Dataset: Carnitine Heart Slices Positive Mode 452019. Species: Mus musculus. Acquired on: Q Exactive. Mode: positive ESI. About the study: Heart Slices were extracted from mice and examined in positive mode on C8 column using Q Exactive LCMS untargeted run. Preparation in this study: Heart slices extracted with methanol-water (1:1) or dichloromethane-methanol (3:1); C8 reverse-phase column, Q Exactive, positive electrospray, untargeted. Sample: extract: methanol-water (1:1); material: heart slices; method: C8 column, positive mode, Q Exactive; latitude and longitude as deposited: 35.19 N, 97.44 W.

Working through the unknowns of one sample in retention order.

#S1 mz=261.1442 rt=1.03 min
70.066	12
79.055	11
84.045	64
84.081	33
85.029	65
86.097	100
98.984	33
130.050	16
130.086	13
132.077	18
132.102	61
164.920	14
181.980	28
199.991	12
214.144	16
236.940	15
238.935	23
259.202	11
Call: C11H21N2O5+; most likely C11H20N2O5 as [M+H]+. No structure assigned. Estimated probability 0.80.
Structure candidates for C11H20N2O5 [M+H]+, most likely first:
  gamma-Glutamylleucine, CC(C)CC(NC(=O)CCC(N)C(=O)O)C(=O)O (36%)
  gamma-Glu-Ile, CCC(C)C(NC(=O)CCC(N)C(=O)O)C(=O)O (29%)
  2-[[(4S)-4-amino-4-carboxybutanoyl]amino]hexanoic acid, CCCCC(NC(=O)CCC(N)C(=O)O)C(=O)O (4%)
  something else (31%)
Assigned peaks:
  132.102: C6H14NO2+
  130.086: C6H12NO2+
  130.050: C5H8NO3+
  86.097: C5H12N+
  85.029: C4H5O2+
  84.081: C5H10N+
  84.045: C4H6NO+
  79.055: C6H7+
  70.066: C4H8N+

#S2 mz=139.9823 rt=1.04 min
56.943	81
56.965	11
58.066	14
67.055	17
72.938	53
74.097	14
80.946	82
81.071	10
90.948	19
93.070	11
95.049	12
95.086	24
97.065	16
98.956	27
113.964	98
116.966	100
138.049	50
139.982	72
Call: Reads as inorganic or metal-containing ion. Estimated probability 0.80.

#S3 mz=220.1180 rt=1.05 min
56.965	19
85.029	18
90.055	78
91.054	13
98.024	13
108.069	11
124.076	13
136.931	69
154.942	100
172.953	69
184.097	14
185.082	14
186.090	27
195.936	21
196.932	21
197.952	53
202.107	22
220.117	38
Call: Likely pantothenic acid, CC(C)(CO)C(O)C(=O)NCCC(=O)O (C9H17NO5, [M+H]+). Some main peaks are unassigned, so the spectrum may be mixed.

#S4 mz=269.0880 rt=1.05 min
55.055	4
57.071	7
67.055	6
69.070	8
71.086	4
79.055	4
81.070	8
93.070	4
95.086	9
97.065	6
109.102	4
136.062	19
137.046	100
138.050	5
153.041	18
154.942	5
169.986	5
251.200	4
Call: Likely Inosine, O=c1nc[nH]c2c1ncn2C1OC(CO)C(O)C1O (C10H12N4O5, [M+H]+). Estimated probability 0.73.
Structure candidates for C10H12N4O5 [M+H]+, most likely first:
  Inosine, O=c1nc[nH]c2c1ncn2C1OC(CO)C(O)C1O (73%)
  Allopurinol riboside, OCC1OC(n2ncc3c(O)ncnc32)C(O)C1O (6%)
  something else (21%)
Assigned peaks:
  153.041: C5H5N4O2+
  137.046: C5H5N4O+ (piece *n1cnc2c(=O)nc[nH]c21)
  136.062: C4H10NO4+
  97.065: C6H9O+
  95.086: C7H11+
  93.070: C7H9+
  81.070: C6H9+
  79.055: C6H7+
  69.070: C5H9+
  67.055: C5H7+
  57.071: C4H9+

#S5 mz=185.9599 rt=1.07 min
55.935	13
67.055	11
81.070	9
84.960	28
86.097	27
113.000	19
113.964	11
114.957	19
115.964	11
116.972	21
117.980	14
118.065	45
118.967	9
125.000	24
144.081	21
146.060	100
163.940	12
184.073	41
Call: Formula: undetermined. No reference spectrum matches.

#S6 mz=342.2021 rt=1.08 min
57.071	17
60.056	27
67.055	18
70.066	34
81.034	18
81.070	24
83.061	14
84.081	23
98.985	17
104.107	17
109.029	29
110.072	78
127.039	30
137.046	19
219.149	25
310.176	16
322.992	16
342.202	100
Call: Low-mass fragments fit 110.072 C5H8N3+, 109.029 C6H5O2+, 104.107 C5H14NO+, 84.081 C5H10N+, 83.061 C4H7N2+, 81.070 C6H9+, 81.034 C5H5O+, 70.066 C4H8N+, 67.055 C5H7+, 57.071 C4H9+. Formula: undetermined. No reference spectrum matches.

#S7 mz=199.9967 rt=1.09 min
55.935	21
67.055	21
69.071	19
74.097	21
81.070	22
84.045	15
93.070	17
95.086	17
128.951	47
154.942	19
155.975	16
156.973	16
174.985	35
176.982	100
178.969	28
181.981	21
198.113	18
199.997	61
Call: Reads as iron adduct ion (FeC2H9N4O2Na+). A better scan would help confirm this. Estimated probability 0.91.

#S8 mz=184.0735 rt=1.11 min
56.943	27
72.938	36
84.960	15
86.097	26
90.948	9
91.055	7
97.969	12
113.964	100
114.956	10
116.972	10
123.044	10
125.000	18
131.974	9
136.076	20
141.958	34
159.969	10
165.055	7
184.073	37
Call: The ion is C5H15NO4P+. A better scan would help confirm this. Some main peaks are unassigned, so the spectrum may be mixed.

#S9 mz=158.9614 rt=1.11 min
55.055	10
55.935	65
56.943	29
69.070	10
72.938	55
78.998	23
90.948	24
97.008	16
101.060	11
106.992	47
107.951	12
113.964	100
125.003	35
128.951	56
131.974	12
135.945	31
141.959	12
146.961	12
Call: Reads as inorganic or metal-containing ion. Estimated probability 0.80.

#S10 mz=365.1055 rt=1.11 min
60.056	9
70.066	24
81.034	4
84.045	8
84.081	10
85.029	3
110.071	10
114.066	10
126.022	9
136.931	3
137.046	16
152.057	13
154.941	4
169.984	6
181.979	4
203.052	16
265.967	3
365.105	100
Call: Low-mass fragments fit 114.066 C4H8N3O+, 110.071 C5H8N3+, 85.029 C4H5O2+, 84.081 C5H10N+, 84.045 C4H6NO+, 81.034 C5H5O+, 70.066 C4H8N+. Formula: undetermined. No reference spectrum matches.

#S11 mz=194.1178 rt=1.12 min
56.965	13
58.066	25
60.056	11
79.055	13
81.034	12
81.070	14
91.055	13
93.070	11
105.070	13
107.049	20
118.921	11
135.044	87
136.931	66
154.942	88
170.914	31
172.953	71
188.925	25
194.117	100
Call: C11H16NO2+; most likely C11H15NO2 as [M+H]+. No structure assigned.

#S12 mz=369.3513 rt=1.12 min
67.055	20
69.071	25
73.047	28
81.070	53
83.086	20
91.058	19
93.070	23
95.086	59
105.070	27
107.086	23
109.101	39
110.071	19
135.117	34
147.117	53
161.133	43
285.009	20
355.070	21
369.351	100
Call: Low-mass fragments fit 161.133 C12H17+, 147.117 C11H15+, 135.117 C10H15+, 110.071 C5H8N3+, 109.101 C8H13+, 107.086 C8H11+, 105.070 C8H9+, 95.086 C7H11+, 93.070 C7H9+, 83.086 C6H11+, 81.070 C6H9+, 69.071 C5H9+, 67.055 C5H7+. Formula: undetermined. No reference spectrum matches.

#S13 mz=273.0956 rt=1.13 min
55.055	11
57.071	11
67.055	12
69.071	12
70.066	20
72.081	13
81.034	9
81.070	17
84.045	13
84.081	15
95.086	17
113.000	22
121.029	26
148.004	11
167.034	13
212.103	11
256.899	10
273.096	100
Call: Tentative composition C11H14N4NaO3+. Another ion of the same compound would help confirm this. Estimated probability 0.67.
Assigned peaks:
  273.096: C11H14N4NaO3+ precursor
  167.034: C7H4N4Na+
  121.029: C7H5O2+
  95.086: C7H11+
  84.081: C5H10N+
  84.045: C4H6NO+
  81.070: C6H9+
  81.034: C5H5O+
  72.081: C4H10N+
  70.066: C4H8N+
  69.071: C5H9+
  67.055: C5H7+
  57.071: C4H9+
  55.055: C4H7+

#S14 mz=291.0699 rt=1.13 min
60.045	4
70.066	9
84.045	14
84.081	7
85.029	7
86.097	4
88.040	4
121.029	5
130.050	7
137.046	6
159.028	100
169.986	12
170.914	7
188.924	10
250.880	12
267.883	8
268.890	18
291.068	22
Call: Likely Inosine, O=c1nc[nH]c2c1ncn2C1OC(CO)C(O)C1O (C10H12N4O5, [M+Na]+). Estimated probability 0.78.
Structure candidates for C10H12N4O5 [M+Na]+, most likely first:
  Inosine, O=c1nc[nH]c2c1ncn2C1OC(CO)C(O)C1O (78%)
  something else (22%)
Assigned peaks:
  291.068: C10H12N4NaO5+ precursor
  159.028: C5H4N4NaO+
  130.050: C5H8NO3+
  121.029: C7H5O2+
  85.029: C4H5O2+
  84.081: C5H10N+
  84.045: C4H6NO+
  70.066: C4H8N+

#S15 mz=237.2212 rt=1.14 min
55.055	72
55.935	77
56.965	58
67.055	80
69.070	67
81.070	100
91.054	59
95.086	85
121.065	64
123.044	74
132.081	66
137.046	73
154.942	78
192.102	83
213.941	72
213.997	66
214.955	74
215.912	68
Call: Tentative composition C16H29O+. Some main peaks are unassigned, so the spectrum may be mixed.

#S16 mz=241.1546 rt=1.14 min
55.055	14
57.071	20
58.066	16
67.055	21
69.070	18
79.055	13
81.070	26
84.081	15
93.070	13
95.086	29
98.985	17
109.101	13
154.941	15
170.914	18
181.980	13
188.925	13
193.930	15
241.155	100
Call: Tentative composition C12H21N2O3+. This spectrum alone may not be enough to confirm it. Estimated probability 0.70.
Assigned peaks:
  241.155: C12H21N2O3+ precursor
  109.101: C8H13+
  95.086: C7H11+
  93.070: C7H9+
  84.081: C5H10N+
  81.070: C6H9+
  79.055: C6H7+
  69.070: C5H9+
  67.055: C5H7+
  58.066: C3H8N+
  57.071: C4H9+
  55.055: C4H7+

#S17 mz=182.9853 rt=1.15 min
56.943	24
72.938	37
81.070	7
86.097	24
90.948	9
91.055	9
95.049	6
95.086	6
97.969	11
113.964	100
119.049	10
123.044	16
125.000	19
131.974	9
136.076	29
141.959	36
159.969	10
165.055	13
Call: Reads as iron adduct ion (FeC5H7N2O2+). Estimated probability 0.93.

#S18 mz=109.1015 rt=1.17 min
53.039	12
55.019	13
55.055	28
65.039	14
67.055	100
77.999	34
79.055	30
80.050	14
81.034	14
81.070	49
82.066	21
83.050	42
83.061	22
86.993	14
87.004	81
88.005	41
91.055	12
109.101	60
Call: Tentative composition C8H13+. A better scan would help confirm this.

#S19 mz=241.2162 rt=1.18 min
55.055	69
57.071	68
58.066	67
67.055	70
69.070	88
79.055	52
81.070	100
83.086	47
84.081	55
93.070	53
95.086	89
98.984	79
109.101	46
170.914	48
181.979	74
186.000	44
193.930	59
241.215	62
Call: Low-mass fragments fit 109.101 C8H13+, 95.086 C7H11+, 83.086 C6H11+, 81.070 C6H9+, 69.070 C5H9+, 67.055 C5H7+, 57.071 C4H9+, 55.055 C4H7+. Formula: undetermined. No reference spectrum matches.

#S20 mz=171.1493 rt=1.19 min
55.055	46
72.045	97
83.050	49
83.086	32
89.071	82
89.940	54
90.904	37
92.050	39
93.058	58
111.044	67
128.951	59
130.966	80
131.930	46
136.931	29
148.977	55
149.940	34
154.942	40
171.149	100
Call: Tentative composition C9H19N2O+.

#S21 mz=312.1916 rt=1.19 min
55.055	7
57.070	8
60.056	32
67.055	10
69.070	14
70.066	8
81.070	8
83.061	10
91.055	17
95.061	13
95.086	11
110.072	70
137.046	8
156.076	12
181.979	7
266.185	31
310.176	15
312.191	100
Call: C15H26N3O4+; most likely C15H25N3O4 as [M+H]+. No structure assigned. Estimated probability 0.80.
Structure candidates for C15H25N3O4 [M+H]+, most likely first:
  O=C(CCCCCCCCO)NC(Cc1cnc[nH]1)C(=O)O (in silico) (7%)
  CCCCCCCC(O)C(=O)NC(Cc1cnc[nH]1)C(=O)O (in silico) (6%)
  something else (87%)
Assigned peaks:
  312.191: C15H26N3O4+ precursor
  156.076: C6H10N3O2+
  110.072: C5H8N3+
  95.086: C7H11+
  95.061: C5H7N2+
  91.055: C7H7+
  83.061: C4H7N2+
  81.070: C6H9+
  70.066: C4H8N+
  69.070: C5H9+
  67.055: C5H7+
  57.070: C4H9+
  55.055: C4H7+

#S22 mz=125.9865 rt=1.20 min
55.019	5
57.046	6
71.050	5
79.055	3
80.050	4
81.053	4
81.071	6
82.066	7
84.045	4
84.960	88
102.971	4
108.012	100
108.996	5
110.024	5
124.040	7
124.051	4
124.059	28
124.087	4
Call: Formula: undetermined. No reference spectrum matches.

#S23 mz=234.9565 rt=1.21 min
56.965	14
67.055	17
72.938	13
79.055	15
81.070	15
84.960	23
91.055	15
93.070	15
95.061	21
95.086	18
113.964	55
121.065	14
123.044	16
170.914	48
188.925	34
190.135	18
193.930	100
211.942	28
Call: Reads as iron adduct ion (FeC5H8N2O3Cl+). Estimated probability 0.79.

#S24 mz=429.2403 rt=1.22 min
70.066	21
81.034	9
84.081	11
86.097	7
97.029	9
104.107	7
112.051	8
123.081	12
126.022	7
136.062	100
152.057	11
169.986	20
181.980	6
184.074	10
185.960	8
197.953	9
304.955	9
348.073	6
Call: Low-mass fragments fit 123.081 C8H11O+, 112.051 C4H6N3O+, 104.107 C5H14NO+, 97.029 C5H5O2+, 86.097 C5H12N+, 84.081 C5H10N+, 81.034 C5H5O+, 70.066 C4H8N+. Formula: undetermined. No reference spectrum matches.

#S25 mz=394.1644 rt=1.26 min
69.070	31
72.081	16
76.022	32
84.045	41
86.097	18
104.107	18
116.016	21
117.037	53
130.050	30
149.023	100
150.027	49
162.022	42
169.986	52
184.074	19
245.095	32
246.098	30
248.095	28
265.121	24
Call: Tentative composition C15H28N3O7S+. Class: Carboxylic acids and derivatives. Estimated probability 0.69.
Structure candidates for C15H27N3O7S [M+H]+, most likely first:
  NC(CCC(=O)NC(CSCCCCCO)C(=O)NCC(=O)O)C(=O)O (8%)
  CC(C)(CCO)SCC(NC(=O)CCC(N)C(=O)O)C(=O)NCC(=O)O (3%)
  something else (89%)
Assigned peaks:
  265.121: C10H21N2O4S+
  248.095: C10H18NO4S+
  246.098: C10H16NO6+
  245.095: C10H17N2O3S+
  162.022: C5H8NO3S+
  149.023: C8H5O3+
  130.050: C5H8NO3+
  117.037: C5H9OS+
  116.016: C4H6NOS+
  104.107: C5H14NO+
  86.097: C5H12N+
  84.045: C4H6NO+
  76.022: C2H6NS+
  72.081: C4H10N+
  69.070: C5H9+
